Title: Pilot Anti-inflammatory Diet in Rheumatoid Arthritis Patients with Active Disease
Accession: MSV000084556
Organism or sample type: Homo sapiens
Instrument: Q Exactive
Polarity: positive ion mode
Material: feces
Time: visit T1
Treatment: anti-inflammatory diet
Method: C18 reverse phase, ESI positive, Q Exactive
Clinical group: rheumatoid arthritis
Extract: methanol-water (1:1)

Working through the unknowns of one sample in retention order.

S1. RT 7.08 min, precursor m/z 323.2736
++++ (> 60 %):
323.2741 [precursor]
+++ (25–60 %):
213.1637 [C16H21+]
++ (5–25 %):
81.0705 [C6H9+], 95.0859 [C7H11+], 123.1172 [C9H15+], 161.1328 [C12H17+], 187.1487 [C14H19+], 227.1803 [C17H23+ (C7H12 lost)], 229.1949 [C17H25+ (C7H10 lost)], 310.2082
What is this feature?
Ion formula C24H35+; adduct and structure open. This scan alone may not settle the call.

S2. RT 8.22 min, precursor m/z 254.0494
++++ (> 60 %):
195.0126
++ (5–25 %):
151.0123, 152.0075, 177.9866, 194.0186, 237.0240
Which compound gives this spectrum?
No annotation.

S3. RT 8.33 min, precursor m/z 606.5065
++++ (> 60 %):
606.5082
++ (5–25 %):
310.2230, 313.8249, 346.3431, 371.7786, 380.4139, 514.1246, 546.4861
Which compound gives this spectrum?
Ion formula C35H69NNaO5+; adduct and structure open. Another ion of the same compound would help confirm this.

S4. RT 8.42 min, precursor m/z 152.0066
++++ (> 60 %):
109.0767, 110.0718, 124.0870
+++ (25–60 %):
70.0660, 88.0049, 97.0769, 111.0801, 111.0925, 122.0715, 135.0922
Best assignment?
Ion formula probably C3H3N3NaO3+. Another ion of the same compound would help confirm this.
